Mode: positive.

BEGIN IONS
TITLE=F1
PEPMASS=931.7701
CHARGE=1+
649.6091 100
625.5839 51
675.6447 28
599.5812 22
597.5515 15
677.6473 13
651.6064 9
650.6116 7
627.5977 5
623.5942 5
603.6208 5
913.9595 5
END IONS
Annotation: Likely formula C59H104O6 ([M+Na]+, ion C59H104NaO6+). This scan alone may not settle the call. RT = 1682 s.
Peak assignments: 675.6447 C48H83O+; 649.6091 C40H82NaO4+

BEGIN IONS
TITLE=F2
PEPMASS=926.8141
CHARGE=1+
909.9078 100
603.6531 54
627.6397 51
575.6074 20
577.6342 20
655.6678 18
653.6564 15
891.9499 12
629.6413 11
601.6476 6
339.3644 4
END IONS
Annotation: Tentative composition C59H108NO6+. RT = 1679 s

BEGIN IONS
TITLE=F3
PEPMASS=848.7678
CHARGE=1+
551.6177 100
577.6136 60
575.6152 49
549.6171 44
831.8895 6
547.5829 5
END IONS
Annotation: Tentative composition C53H102NO6+. RT = 1680 s

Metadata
Sample origin: Homo sapiens
MS platform: LTQ Orbitrap Velos
Extract: chloroform/methanol lipid phase (MPLEx)
Time: 0 h
Material: hepatocarcinoma cell line cells
Method: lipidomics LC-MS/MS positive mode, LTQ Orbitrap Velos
Treatment: Ebola virus infection
Study: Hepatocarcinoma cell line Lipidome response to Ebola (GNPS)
Tags: omics, lipidomics, Ebola
